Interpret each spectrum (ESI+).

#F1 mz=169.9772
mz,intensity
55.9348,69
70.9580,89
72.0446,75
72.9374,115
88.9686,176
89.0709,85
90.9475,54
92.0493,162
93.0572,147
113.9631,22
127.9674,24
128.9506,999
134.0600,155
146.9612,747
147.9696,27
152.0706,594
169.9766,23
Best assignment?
Reads as inorganic or metal-containing ion. tR 9.2 min.

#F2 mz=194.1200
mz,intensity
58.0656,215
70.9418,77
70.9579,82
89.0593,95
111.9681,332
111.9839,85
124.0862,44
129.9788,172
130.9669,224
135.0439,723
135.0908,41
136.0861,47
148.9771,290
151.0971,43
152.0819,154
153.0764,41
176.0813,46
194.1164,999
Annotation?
Ion C11H16NO2+, likely [M+H]+ of C11H15NO2; structure open. tR 9.2 min.

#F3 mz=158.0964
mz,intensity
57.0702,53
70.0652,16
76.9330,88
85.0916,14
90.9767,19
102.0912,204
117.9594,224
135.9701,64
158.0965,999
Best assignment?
Reads as inorganic or metal-containing ion. This scan alone may not settle the call. tR 9.2 min.

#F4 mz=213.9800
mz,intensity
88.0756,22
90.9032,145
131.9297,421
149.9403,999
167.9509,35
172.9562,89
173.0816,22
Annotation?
Reads as inorganic or metal-containing ion. tR 9.2 min.

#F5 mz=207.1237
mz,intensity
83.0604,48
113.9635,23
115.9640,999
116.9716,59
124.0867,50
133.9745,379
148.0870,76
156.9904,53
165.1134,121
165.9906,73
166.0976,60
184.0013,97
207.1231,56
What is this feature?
Ion formula C10H15N4O+; adduct and structure open. This ion alone may not settle the call. Some main peaks are unassigned, so the spectrum may be mixed. tR 9.2 min.

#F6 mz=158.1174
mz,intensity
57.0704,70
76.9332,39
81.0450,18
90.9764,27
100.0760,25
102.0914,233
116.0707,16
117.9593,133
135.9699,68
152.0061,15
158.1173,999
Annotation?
Tentative composition C8H16NO2+. tR 9.2 min.
Peak assignments: 57.0704 C4H9+; 100.0760 C5H10NO+; 102.0914 C5H12NO+; 116.0707 C5H10NO2+; 158.1173 precursor

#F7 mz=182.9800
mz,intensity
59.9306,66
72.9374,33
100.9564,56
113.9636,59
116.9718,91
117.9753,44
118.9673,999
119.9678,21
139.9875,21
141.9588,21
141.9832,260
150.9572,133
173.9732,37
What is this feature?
Reads as inorganic or metal-containing ion. tR 9.2 min.

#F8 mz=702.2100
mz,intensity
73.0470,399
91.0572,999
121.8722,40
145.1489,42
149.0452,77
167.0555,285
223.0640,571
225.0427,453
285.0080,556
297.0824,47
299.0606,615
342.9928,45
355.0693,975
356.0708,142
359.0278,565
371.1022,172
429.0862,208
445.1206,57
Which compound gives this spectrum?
Reads as siloxane background ion. tR 9.3 min.

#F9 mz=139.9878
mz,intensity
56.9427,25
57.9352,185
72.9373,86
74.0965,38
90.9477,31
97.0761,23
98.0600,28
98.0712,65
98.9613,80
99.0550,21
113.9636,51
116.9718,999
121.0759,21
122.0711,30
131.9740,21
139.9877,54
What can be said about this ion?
Reads as nickel adduct ion (NiC4H6N2+). tR 9.4 min.

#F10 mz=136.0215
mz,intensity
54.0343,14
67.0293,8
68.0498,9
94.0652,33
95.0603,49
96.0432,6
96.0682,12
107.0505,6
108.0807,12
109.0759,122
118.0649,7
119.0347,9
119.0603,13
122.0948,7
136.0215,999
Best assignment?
Unassigned. tR 9.4 min.

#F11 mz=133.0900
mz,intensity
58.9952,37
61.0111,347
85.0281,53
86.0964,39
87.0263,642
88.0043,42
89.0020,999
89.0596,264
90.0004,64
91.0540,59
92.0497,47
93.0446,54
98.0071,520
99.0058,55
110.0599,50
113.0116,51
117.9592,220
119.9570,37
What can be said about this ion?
Low-mass fragments fit 91.0540 C7H7+. tR 9.4 min.

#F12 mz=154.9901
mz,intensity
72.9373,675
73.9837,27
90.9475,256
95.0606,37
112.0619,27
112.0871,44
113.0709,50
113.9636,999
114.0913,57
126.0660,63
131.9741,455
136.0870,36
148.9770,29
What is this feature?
Reads as inorganic or metal-containing ion. tR 9.4 min.

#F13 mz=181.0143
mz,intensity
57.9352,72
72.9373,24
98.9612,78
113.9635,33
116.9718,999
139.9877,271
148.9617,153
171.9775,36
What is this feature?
Reads as inorganic or metal-containing ion. tR 9.5 min.

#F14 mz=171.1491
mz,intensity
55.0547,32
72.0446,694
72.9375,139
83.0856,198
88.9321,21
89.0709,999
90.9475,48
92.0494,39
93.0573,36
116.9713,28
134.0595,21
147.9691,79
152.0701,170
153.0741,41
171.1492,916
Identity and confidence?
Tentatively 3-Cyclohexyl-1,1-dimethylurea, CN(C)C(=O)NC1CCCCC1 (C9H18N2O, [M+H]+). tR 9.5 min.
Possible structures for C9H18N2O [M+H]+ (probability): 3-Cyclohexyl-1,1-dimethylurea, CN(C)C(=O)NC1CCCCC1 (58%); none of these (42%)
Peak assignments: 72.0446 C3H6NO+; 83.0856 C6H11+; 89.0709 C3H9N2O+; 171.1492 precursor

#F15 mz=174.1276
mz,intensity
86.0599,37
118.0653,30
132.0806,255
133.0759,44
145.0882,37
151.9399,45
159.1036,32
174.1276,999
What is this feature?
Tentatively 2,2,4-Trimethyl-1,2-dihydroquinoline, CC1=CC(C)(C)Nc2ccccc21 (C12H15N, [M+H]+). tR 9.5 min.
Possible structures for C12H15N [M+H]+ (probability): 2,2,4-Trimethyl-1,2-dihydroquinoline, CC1=CC(C)(C)Nc2ccccc21 (62%); none of these (38%)
Peak assignments: 118.0653 C8H8N+; 132.0806 C9H10N+; 145.0882 C10H11N+•; 159.1036 C11H13N+•; 174.1276 precursor

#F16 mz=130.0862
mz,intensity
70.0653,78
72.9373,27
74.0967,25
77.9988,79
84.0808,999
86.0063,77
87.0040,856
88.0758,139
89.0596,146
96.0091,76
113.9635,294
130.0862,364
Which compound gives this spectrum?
Ion C6H12NO2+, likely [M+H]+ of C6H11NO2; structure open. tR 9.5 min.
Possible structures for C6H11NO2 [M+H]+ (probability): Pipecolic acid, O=C(O)C1CCCCN1 (49%); none of these (51%)
Peak assignments: 70.0653 C4H8N+; 84.0808 C5H10N+; 88.0758 C4H10NO+; 89.0596 C4H9O2+; 130.0862 precursor

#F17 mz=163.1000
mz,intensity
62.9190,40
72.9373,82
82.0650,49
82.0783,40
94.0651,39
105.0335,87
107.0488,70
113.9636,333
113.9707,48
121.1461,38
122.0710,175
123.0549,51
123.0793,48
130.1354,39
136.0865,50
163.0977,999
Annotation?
Low-mass fragments fit 94.0651 C6H8N+. tR 9.5 min.

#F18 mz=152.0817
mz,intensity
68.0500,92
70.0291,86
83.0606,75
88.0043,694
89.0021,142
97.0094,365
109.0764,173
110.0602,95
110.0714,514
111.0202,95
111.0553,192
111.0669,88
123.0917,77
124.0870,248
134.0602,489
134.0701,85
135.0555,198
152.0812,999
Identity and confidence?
Tentative composition C7H10N3O+. tR 9.6 min.

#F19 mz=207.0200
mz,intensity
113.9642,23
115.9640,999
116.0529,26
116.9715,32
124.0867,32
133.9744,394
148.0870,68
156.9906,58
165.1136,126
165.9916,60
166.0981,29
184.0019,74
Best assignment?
Reads as inorganic or metal-containing ion. This scan alone may not settle the call. tR 9.6 min.

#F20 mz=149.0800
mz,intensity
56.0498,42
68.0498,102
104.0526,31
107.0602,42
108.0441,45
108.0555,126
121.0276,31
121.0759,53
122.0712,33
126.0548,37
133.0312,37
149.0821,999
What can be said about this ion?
Low-mass fragments fit 68.0498 C4H6N+, 56.0498 C3H6N+. tR 9.6 min.

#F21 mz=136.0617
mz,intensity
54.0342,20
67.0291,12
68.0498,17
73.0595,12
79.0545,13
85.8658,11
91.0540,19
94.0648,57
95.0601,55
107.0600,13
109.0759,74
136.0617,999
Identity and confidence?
Tentative composition C5H6N5+. This scan alone may not settle the call. tR 9.6 min.

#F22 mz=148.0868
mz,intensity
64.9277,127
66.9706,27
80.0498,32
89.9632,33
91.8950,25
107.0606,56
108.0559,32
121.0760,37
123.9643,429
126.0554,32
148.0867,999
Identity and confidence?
Ion C8H10N3+, likely [M+H]+ of C8H9N3; structure open. tR 9.6 min.

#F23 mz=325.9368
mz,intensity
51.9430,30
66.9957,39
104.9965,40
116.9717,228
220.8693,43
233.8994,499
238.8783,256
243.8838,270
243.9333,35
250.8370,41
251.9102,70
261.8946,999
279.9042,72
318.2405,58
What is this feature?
Reads as inorganic or metal-containing ion. tR 9.6 min.

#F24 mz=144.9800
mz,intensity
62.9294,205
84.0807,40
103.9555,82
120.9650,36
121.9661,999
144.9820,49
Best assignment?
Reads as inorganic or metal-containing ion. This scan alone may not settle the call. tR 9.6 min.

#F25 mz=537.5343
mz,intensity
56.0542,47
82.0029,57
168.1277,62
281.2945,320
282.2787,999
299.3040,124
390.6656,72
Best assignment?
Likely N-[2-(hexadecanoylamino)ethyl]hexadecanamide, CCCCCCCCCCCCCCCC(=O)NCCNC(=O)CCCCCCCCCCCCCCC or a close isomer (C34H68N2O2, [M+H]+). Class: Fatty Acyls. tR 9.6 min.
Possible structures for C34H68N2O2 [M+H]+ (probability): N-[2-(hexadecanoylamino)ethyl]hexadecanamide, CCCCCCCCCCCCCCCC(=O)NCCNC(=O)CCCCCCCCCCCCCCC (72%); 2-hexyl-N-[2-(2-hexyldecanoylamino)ethyl]decanamide, CCCCCCCCC(CCCCCC)C(=O)NCCNC(=O)C(CCCCCC)CCCCCCCC (4%); none of these (24%)
Peak assignments: 281.2945 C18H37N2+; 282.2787 C18H36NO+

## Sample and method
Source given for the study: C57BL/6N
Instrument: Q Exactive
Study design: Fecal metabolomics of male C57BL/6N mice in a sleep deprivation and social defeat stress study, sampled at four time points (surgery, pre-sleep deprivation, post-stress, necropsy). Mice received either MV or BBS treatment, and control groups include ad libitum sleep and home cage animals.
Latitude and longitude as deposited: 42.06 N, 87.67 W
Time: necropsy
Material: control food
Extract: methanol-water (1:1)
Method: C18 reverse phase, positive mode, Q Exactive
Study: ONR Primary - Stool
